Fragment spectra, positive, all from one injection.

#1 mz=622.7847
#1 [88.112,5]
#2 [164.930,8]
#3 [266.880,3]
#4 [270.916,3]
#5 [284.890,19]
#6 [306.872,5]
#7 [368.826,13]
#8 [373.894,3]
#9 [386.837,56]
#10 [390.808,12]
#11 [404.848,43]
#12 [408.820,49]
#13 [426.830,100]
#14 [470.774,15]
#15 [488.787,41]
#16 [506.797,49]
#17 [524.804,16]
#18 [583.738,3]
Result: Likely inorganic or metal-containing ion.

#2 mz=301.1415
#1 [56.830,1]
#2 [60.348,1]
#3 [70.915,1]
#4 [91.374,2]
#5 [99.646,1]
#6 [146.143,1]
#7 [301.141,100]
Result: Ion formula C16H22NaO4+; adduct and structure open. This ion alone may not settle the call.

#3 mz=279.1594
#1 [57.070,3]
#2 [149.024,100] = C8H5O3+
#3 [180.904,3]
Result: Tentatively Dibutyl phthalate, CCCCOC(=O)c1ccccc1C(=O)OCCCC or a related isomer (C16H22O4, [M+H]+). Class: Benzene and substituted derivatives.
Structure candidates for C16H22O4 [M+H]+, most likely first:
  41% Dibutyl phthalate, CCCCOC(=O)c1ccccc1C(=O)OCCCC
  6% Octyl hydrogen phthalate, CCCCCCCCOC(=O)c1ccccc1C(=O)O
  5% Butyl isobutyl phthalate, CCCCOC(=O)c1ccccc1C(=O)OCC(C)C
  4% Diisobutyl phthalate, CC(C)COC(=O)c1ccccc1C(=O)OCC(C)C
  44% not listed

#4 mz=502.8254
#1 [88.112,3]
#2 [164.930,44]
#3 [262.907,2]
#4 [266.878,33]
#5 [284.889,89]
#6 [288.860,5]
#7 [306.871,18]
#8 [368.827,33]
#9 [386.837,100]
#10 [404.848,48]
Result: Likely inorganic or metal-containing ion.

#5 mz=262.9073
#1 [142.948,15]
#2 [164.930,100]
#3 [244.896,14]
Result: Likely inorganic or metal-containing ion.

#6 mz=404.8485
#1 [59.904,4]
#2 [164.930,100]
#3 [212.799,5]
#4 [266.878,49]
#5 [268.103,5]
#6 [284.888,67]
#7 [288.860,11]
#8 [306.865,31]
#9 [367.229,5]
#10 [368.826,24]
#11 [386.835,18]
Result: Likely inorganic or metal-containing ion.

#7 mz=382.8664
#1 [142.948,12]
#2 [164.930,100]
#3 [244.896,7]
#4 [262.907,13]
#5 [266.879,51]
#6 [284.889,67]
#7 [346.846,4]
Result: Likely inorganic or metal-containing ion.

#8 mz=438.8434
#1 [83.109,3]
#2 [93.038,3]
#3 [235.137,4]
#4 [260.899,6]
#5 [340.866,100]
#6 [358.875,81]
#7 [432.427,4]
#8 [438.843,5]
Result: Likely inorganic or metal-containing ion.

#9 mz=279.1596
#1 [57.070,6] = C4H9+
#2 [149.023,100] = C8H5O3+
#3 [180.904,4]
Result: Tentatively Diisobutyl phthalate, CC(C)COC(=O)c1ccccc1C(=O)OCC(C)C or a related isomer (C16H22O4, [M+H]+). Class: Benzene and substituted derivatives.
Structure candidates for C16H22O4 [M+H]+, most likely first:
  30% Dibutyl phthalate, CCCCOC(=O)c1ccccc1C(=O)OCCCC
  14% Diisobutyl phthalate, CC(C)COC(=O)c1ccccc1C(=O)OCC(C)C
  3% Octyl hydrogen phthalate, CCCCCCCCOC(=O)c1ccccc1C(=O)O
  53% not listed

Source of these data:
Organism: Homo sapiens
Mass spectrometer: Thermo Q Exactive Orbitrap
Study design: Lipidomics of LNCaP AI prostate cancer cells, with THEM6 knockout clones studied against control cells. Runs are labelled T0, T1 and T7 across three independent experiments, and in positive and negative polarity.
Extract: butanol-methanol (1:1)
Method: positive polarity, reversed-phase C18
Material: LNCaP AI cells
Sample: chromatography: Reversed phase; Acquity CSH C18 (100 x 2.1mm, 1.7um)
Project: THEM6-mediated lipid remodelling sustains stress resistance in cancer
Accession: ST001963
